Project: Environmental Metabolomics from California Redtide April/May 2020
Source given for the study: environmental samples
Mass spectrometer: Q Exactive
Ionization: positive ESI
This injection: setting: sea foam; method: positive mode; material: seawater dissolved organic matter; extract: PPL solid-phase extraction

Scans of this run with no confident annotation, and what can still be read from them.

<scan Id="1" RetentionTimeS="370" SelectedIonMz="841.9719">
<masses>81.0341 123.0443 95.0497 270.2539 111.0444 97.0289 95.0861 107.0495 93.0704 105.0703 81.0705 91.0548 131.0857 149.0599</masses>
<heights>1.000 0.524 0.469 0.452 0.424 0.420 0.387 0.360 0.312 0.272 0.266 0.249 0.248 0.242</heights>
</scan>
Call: Fragments with one fitting formula: 123.0443 C7H7O2+, 111.0444 C6H7O2+, 107.0495 C7H7O+, 105.0703 C8H9+, 97.0289 C5H5O2+, 95.0861 C7H11+, 95.0497 C6H7O+, 93.0704 C7H9+, 91.0548 C7H7+, 81.0341 C5H5O+. Often a marker: 91.0548 (benzyl or tropylium); isomers are possible.

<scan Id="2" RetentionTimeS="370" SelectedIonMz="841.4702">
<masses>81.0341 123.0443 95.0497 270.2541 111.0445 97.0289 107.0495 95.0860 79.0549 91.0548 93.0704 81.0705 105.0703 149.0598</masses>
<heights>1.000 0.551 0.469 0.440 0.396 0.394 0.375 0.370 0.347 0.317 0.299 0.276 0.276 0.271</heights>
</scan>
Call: Fragments with one fitting formula: 123.0443 C7H7O2+, 111.0445 C6H7O2+, 107.0495 C7H7O+, 105.0703 C8H9+, 97.0289 C5H5O2+, 95.0860 C7H11+, 95.0497 C6H7O+, 93.0704 C7H9+, 91.0548 C7H7+. Often a marker: 91.0548 (benzyl or tropylium); isomers are possible.

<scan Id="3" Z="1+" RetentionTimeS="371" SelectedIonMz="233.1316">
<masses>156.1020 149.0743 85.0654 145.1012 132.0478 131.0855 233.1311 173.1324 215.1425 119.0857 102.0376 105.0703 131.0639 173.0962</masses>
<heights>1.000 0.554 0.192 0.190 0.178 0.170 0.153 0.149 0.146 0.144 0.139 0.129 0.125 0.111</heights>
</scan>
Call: Tentative composition C10H21N2O2S+. This spectrum alone may not be enough to confirm it.
Fragment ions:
  m/z 85.0654 C5H9O+ (C5H12N2OS lost)
  m/z 102.0376 C4H8NS+ (C6H13NO2 lost)
  m/z 105.0703 C8H9+ (C2H12N2O2S lost)
  m/z 119.0857 C9H11+ (CH10N2O2S lost)
  m/z 131.0639 C5H11N2S+ (C5H10O2 lost)
  m/z 132.0478 C5H10NOS+ (C5H11NO lost)
  m/z 149.0743 C5H13N2OS+ (C5H8O lost)
  m/z 156.1020 C8H14NO2+ (C2H7NS lost)
  m/z 233.1311 precursor

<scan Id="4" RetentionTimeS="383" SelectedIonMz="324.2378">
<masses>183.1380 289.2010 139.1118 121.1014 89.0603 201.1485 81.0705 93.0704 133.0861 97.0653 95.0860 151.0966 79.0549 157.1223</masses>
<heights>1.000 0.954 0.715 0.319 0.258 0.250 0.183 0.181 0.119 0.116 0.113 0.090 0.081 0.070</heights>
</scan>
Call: C15H34NO6+; most likely C15H30O6 as [M+NH4]+. No structure assigned. Class: Fatty Acyls.
Fragment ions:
  m/z 79.0549 C6H7+
  m/z 81.0705 C6H9+
  m/z 89.0603 C4H9O2+
  m/z 93.0704 C7H9+
  m/z 95.0860 C7H11+
  m/z 97.0653 C6H9O+
  m/z 139.1118 C9H15O+ (C6H19NO5 lost)
  m/z 151.0966 C6H15O4+ (C9H19NO2 lost)
  m/z 157.1223 C9H17O2+ (C6H17NO4 lost)
  m/z 289.2010 C15H29O5+ (H2O + NH3 lost)
Ranked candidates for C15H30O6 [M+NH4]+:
  0.07 O=C(CCCCCCCCO)OCCOCCOCCO (in silico)
  0.03 O=C(O)CCCCCCCCOCCOCCOCCO (in silico)
  0.90 something else

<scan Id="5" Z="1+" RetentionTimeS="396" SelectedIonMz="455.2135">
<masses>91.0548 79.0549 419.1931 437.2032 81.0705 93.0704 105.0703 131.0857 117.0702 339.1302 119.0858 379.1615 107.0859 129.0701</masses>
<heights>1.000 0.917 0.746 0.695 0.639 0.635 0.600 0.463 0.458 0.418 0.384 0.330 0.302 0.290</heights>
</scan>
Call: Precursor loses H2O to 437.2032, 2 H2O to 419.1931. Fragments with one fitting formula: 129.0701 C10H9+, 119.0858 C9H11+, 117.0702 C9H9+, 107.0859 C8H11+, 105.0703 C8H9+, 93.0704 C7H9+, 91.0548 C7H7+. Often a marker: 91.0548 (benzyl or tropylium); isomers are possible.

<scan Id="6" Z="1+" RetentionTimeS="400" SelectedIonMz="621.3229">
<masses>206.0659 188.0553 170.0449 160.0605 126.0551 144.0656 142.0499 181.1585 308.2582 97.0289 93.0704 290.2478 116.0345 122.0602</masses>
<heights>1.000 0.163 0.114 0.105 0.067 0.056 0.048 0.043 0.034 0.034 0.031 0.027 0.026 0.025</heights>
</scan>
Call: Fragments with one fitting formula: 170.0449 C7H8NO4+, 160.0605 C6H10NO4+, 144.0656 C6H10NO3+, 126.0551 C6H8NO2+.

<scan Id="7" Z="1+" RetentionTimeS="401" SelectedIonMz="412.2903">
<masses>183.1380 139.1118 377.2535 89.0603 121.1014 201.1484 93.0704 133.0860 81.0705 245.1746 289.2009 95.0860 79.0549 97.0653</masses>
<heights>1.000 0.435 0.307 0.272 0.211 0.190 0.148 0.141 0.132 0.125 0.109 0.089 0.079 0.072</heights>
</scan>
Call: C19H42NO8+; most likely C19H38O8 as [M+NH4]+. No structure assigned.
Fragment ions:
  m/z 79.0549 C6H7+
  m/z 81.0705 C6H9+
  m/z 89.0603 C4H9O2+
  m/z 93.0704 C7H9+
  m/z 95.0860 C7H11+
  m/z 97.0653 C6H9O+
  m/z 139.1118 C9H15O+
  m/z 183.1380 C11H19O2+
  m/z 201.1484 C11H21O3+
  m/z 377.2535 C19H37O7+ (H2O + NH3 lost)

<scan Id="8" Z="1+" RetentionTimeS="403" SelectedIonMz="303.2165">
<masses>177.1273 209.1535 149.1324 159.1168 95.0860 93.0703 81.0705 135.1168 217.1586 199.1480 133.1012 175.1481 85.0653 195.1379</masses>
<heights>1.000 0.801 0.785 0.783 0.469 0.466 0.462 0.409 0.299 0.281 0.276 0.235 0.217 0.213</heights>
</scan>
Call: C16H31O5+; most likely C16H30O5 as [M+H]+. No structure assigned.
Fragment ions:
  m/z 81.0705 C6H9+
  m/z 85.0653 C5H9O+
  m/z 93.0703 C7H9+
  m/z 95.0860 C7H11+
  m/z 135.1168 C10H15+ (C6H16O5 lost)
  m/z 149.1324 C11H17+ (C5H14O5 lost)
  m/z 159.1168 C12H15+ (C4H16O5 lost)
  m/z 175.1481 C13H19+ (C3H12O5 lost)
  m/z 199.1480 C15H19+ (CH12O5 lost)
  m/z 209.1535 C13H21O2+ (C3H10O3 lost)
  m/z 217.1586 C15H21O+ (CH10O4 lost)

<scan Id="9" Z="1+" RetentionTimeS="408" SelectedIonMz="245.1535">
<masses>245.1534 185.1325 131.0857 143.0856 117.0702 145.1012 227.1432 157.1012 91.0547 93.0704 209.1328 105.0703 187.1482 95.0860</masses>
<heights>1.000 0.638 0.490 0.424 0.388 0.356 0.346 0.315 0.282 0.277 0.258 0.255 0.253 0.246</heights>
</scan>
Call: Precursor loses H2O to 227.1432, 2 H2O to 209.1328, C2H4O2 to 185.1325. Fragments with one fitting formula: 157.1012 C12H13+, 143.0856 C11H11+, 117.0702 C9H9+, 105.0703 C8H9+, 95.0860 C7H11+, 93.0704 C7H9+, 91.0547 C7H7+. Often a marker: 91.0547 (benzyl or tropylium); isomers are possible.

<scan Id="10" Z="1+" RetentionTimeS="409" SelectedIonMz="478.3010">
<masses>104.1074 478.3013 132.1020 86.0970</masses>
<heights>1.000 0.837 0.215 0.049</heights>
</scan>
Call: Fragments with one fitting formula: 132.1020 C6H14NO2+, 104.1074 C5H14NO+. Often a marker: 104.1074 (choline); isomers are possible. Formula candidates: C23H44NO9+, score 0.89.

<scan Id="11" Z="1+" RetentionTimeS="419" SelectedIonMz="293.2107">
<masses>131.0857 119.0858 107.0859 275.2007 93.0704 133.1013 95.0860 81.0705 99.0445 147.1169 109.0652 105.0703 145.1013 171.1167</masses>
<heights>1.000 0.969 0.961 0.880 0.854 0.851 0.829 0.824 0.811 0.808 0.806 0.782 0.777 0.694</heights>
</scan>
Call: A weak lead: FA 18:4;O, C18H28O3, [M+H]+.
Fragment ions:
  m/z 81.0705 C6H9+
  m/z 93.0704 C7H9+
  m/z 95.0860 C7H11+ (C11H18O3 lost)
  m/z 99.0445 C5H7O2+ (C13H22O lost)
  m/z 105.0703 C8H9+ (C10H20O3 lost)
  m/z 107.0859 C8H11+ (C10H18O3 lost)
  m/z 109.0652 C7H9O+ (C11H20O2 lost)
  m/z 119.0858 C9H11+ (C9H18O3 lost)
  m/z 147.1169 C11H15+ (C7H14O3 lost)
  m/z 275.2007 C18H27O2+ (H2O lost)

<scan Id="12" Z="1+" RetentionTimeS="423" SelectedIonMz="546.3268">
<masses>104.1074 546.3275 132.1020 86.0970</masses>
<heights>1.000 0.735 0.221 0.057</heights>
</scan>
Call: Fragments with one fitting formula: 132.1020 C6H14NO2+, 104.1074 C5H14NO+, 86.0970 C5H12N+. Often a marker: 104.1074 (choline); isomers are possible. Formula candidates: C27H48NO10+, score 0.89.

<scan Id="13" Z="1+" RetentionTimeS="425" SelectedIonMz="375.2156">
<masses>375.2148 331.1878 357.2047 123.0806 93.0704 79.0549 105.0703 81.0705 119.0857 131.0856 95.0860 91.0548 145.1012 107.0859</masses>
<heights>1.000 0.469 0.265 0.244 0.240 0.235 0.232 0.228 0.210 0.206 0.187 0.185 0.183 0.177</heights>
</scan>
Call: Precursor loses H2O to 357.2047. Fragments with one fitting formula: 119.0857 C9H11+, 107.0859 C8H11+, 105.0703 C8H9+, 95.0860 C7H11+, 93.0704 C7H9+, 91.0548 C7H7+, 81.0705 C6H9+. Often a marker: 91.0548 (benzyl or tropylium); isomers are possible.

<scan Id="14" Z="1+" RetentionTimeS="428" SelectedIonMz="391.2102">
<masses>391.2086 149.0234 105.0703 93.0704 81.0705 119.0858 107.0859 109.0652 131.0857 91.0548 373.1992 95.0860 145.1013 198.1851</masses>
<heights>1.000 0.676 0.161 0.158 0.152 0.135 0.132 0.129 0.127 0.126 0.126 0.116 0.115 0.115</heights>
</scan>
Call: Formula candidates: C22H31O6+, score 0.65. Assuming C22H31O6+: fragments: 149.0234 C8H5O3+, 119.0858 C9H11+, 109.0652 C7H9O+, 107.0859 C8H11+, 105.0703 C8H9+, 95.0860 C7H11+, 93.0704 C7H9+, 91.0548 C7H7+, 81.0705 C6H9+.

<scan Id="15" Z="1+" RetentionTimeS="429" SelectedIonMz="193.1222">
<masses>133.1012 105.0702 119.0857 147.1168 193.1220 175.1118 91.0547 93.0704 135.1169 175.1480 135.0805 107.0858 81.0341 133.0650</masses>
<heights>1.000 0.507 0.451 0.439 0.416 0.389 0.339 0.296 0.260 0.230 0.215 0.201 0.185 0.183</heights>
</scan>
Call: Likely Jasmonic acid, CCC=CCC1C(=O)CCC1CC(=O)O or a close isomer (C12H18O3, [M+H-H2O]+).
Fragment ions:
  m/z 81.0341 C5H5O+ (C7H12O lost)
  m/z 91.0547 C7H7+ (C5H10O2 lost)
  m/z 93.0704 C7H9+ (C5H8O2 lost)
  m/z 105.0702 C8H9+ (C4H8O2 lost)
  m/z 107.0858 C8H11+ (C4H6O2 lost)
  m/z 119.0857 C9H11+ (C3H6O2 lost)
  m/z 133.0650 C9H9O+ (C3H8O lost)
  m/z 135.0805 C9H11O+ (C3H6O lost)
  m/z 135.1169 C10H15+ (C2H2O2 lost)
  m/z 147.1168 C11H15+ (CH2O2 lost)
  m/z 175.1118 C12H15O+ (H2O lost)
  m/z 193.1220 precursor
Ranked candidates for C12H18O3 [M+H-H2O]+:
  0.22 Jasmonic acid, CCC=CCC1C(=O)CCC1CC(=O)O
  0.78 something else

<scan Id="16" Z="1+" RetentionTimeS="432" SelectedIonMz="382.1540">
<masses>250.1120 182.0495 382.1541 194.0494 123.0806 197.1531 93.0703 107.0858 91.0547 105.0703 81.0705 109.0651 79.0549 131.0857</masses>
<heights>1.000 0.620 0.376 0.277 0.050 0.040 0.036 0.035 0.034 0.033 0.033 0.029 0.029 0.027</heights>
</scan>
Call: [M+H]+ of C16H23N5O4S, probably CSc1nc(NCC=C(C)C)c2ncn(C3OC(CO)C(O)C3O)c2n1.
Fragment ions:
  m/z 182.0495 C6H8N5S+
  m/z 194.0494 C7H8N5S+ (C9H16O4 lost)
  m/z 197.1531 C12H21O2+ (C4H3N5O2S lost)
  m/z 250.1120 C11H16N5S+ (*n1cnc2c(NCC=C(C)C)nc(SC)nc21)
  m/z 382.1541 precursor
Ranked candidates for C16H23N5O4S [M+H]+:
  0.72 CSc1nc(NCC=C(C)C)c2ncn(C3OC(CO)C(O)C3O)c2n1
  0.28 something else

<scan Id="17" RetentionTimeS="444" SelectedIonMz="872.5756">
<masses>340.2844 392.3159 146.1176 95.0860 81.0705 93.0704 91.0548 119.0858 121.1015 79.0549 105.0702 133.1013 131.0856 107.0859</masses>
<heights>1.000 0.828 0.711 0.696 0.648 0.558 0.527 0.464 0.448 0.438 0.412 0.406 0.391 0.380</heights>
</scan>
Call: Fragments with one fitting formula: 146.1176 C7H16NO2+, 119.0858 C9H11+, 107.0859 C8H11+, 105.0702 C8H9+, 95.0860 C7H11+, 93.0704 C7H9+, 91.0548 C7H7+, 81.0705 C6H9+. Often a marker: 91.0548 (benzyl or tropylium); isomers are possible.

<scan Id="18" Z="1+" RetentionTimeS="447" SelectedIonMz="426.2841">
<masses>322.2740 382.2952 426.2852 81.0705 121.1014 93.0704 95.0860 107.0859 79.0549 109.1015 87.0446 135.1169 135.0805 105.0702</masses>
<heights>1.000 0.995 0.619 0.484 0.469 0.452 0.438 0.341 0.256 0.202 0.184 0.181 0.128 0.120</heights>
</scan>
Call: Tentative composition C23H40NO6+.
Fragment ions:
  m/z 79.0549 C6H7+
  m/z 81.0705 C6H9+
  m/z 87.0446 C4H7O2+
  m/z 93.0704 C7H9+
  m/z 95.0860 C7H11+
  m/z 105.0702 C8H9+
  m/z 107.0859 C8H11+
  m/z 109.1015 C8H13+
  m/z 135.0805 C9H11O+
  m/z 135.1169 C10H15+
  m/z 322.2740 C20H36NO2+ (C3H4O4 lost)
  m/z 382.2952 C22H40NO4+ (CO2 lost)
  m/z 426.2852 precursor

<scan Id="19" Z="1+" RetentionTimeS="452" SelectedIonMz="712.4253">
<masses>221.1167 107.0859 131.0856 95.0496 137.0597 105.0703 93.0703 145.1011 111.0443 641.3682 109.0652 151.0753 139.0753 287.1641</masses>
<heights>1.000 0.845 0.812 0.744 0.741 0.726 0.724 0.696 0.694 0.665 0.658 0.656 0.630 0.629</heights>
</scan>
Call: C37H62NO12+; most likely C37H58O12 as [M+NH4]+. No structure assigned.
Fragment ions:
  m/z 93.0703 C7H9+
  m/z 95.0496 C6H7O+
  m/z 105.0703 C8H9+
  m/z 107.0859 C8H11+
  m/z 109.0652 C7H9O+
  m/z 111.0443 C6H7O2+
  m/z 137.0597 C8H9O2+
  m/z 139.0753 C8H11O2+
  m/z 151.0753 C9H11O2+
  m/z 221.1167 C13H17O3+
  m/z 287.1641 C18H23O3+
  m/z 641.3682 C37H53O9+ (H9NO3 lost)

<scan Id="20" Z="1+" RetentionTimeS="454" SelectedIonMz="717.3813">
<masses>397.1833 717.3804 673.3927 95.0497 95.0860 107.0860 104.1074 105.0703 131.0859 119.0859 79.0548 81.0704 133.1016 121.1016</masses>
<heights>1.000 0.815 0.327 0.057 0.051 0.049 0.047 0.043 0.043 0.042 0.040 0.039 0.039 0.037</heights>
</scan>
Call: Tentative composition C37H58NaO12+.
Fragment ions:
  m/z 95.0497 C6H7O+
  m/z 95.0860 C7H11+
  m/z 105.0703 C8H9+
  m/z 107.0860 C8H11+
  m/z 119.0859 C9H11+
  m/z 397.1833 C18H30NaO8+
  m/z 673.3927 C36H58NaO10+ (CO2 lost)
  m/z 717.3804 precursor

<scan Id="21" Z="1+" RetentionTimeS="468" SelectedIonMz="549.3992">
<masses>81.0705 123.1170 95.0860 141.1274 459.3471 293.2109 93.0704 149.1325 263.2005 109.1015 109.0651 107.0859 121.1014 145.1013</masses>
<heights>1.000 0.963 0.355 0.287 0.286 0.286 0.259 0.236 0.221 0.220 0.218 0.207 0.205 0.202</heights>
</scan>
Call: Fragments with one fitting formula: 149.1325 C11H17+, 141.1274 C9H17O+, 123.1170 C9H15+, 109.1015 C8H13+, 109.0651 C7H9O+, 107.0859 C8H11+, 95.0860 C7H11+, 93.0704 C7H9+.

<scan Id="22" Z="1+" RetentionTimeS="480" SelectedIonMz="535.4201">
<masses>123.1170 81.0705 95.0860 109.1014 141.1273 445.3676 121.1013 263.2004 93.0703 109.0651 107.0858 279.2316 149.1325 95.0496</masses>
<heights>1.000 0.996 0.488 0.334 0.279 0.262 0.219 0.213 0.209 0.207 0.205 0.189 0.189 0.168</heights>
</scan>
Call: Formula candidates: C29H59O8+, score 0.87. If right, neutral C29H58O8, [M+H]+. Assuming C29H59O8+: fragment formulas: 445.3676 C29H49O3+, 279.2316 C18H31O2+, 263.2004 C17H27O2+, 149.1325 C11H17+, 141.1273 C9H17O+, 123.1170 C9H15+, 109.1014 C8H13+, 109.0651 C7H9O+, 107.0858 C8H11+, 95.0860 C7H11+, 95.0496 C6H7O+, 93.0703 C7H9+, 81.0705 C6H9+.

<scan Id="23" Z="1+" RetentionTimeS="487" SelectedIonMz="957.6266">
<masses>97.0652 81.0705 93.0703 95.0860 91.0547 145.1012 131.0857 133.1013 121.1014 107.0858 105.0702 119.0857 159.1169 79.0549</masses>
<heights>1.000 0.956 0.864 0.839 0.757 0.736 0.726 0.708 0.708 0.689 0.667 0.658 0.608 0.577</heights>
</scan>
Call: Fragments with one fitting formula: 159.1169 C12H15+, 119.0857 C9H11+, 107.0858 C8H11+, 105.0702 C8H9+, 97.0652 C6H9O+, 95.0860 C7H11+, 93.0703 C7H9+, 91.0547 C7H7+, 81.0705 C6H9+, 79.0549 C6H7+. Often a marker: 91.0547 (benzyl or tropylium); isomers are possible.

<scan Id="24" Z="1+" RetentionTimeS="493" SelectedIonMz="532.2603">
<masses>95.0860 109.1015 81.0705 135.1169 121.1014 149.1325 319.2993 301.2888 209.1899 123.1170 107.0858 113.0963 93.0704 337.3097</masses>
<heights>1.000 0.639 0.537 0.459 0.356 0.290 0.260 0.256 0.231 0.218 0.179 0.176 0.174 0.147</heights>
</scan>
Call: Fragments with one fitting formula: 149.1325 C11H17+, 135.1169 C10H15+, 123.1170 C9H15+, 113.0963 C7H13O+, 109.1015 C8H13+, 107.0858 C8H11+, 95.0860 C7H11+, 93.0704 C7H9+, 81.0705 C6H9+.

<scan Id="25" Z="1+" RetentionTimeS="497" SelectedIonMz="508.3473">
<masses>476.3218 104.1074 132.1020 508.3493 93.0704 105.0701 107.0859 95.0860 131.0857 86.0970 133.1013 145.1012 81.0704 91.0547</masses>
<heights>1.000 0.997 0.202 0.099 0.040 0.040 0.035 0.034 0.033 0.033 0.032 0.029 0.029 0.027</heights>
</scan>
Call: Precursor loses CH4O to 476.3218. Fragments with one fitting formula: 132.1020 C6H14NO2+, 104.1074 C5H14NO+. Often a marker: 104.1074 (choline); isomers are possible. Formula candidates: C25H50NO9+, score 0.83.

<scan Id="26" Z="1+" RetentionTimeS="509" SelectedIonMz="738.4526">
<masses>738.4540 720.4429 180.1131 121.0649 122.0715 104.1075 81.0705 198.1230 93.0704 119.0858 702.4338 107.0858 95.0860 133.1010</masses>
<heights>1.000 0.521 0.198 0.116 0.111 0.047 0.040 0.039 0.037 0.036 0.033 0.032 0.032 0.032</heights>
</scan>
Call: Precursor loses H2O to 720.4429. Fragments with one fitting formula: 122.0715 C6H8N3+, 121.0649 C8H9O+, 119.0858 C9H11+, 107.0858 C8H11+, 104.1075 C5H14NO+, 95.0860 C7H11+, 93.0704 C7H9+, 81.0705 C6H9+.

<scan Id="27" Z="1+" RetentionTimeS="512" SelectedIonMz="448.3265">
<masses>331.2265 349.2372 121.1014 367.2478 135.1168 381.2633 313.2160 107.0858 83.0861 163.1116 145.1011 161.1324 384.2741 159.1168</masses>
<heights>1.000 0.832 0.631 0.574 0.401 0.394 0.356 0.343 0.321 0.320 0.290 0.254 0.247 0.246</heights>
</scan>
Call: Formula candidates: C23H46NO7+, score 0.83. Assuming C23H46NO7+: assigned ions: 384.2741 C21H38NO5+, 381.2633 C22H37O5+, 367.2478 C21H35O5+, 349.2372 C21H33O4+, 331.2265 C21H31O3+, 163.1116 C11H15O+, 161.1324 C12H17+, 159.1168 C12H15+, 135.1168 C10H15+, 107.0858 C8H11+, 83.0861 C6H11+.

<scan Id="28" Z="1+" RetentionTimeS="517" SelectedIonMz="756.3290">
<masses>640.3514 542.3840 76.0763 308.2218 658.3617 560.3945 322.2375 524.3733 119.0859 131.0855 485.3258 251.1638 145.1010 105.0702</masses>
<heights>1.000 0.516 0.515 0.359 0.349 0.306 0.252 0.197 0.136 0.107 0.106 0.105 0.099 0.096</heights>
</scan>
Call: Fragments with one fitting formula: 119.0859 C9H11+, 105.0702 C8H9+.

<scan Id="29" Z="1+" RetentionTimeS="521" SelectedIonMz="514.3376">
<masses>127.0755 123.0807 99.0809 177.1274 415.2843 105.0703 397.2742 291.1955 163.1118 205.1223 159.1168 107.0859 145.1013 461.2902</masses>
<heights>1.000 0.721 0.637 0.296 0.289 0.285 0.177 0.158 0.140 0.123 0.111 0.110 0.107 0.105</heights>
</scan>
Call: Tentative composition C27H48NO8+.
Fragment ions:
  m/z 99.0809 C6H11O+
  m/z 105.0703 C8H9+
  m/z 107.0859 C8H11+
  m/z 127.0755 C7H11O2+
  m/z 159.1168 C12H15+
  m/z 163.1118 C11H15O+
  m/z 177.1274 C12H17O+
  m/z 205.1223 C13H17O2+
  m/z 291.1955 C18H27O3+
  m/z 397.2742 C26H37O3+ (CH11NO5 lost)
  m/z 415.2843 C26H39O4+ (CH9NO4 lost)
  m/z 461.2902 C27H41O6+ (2 H2O + NH3 lost)
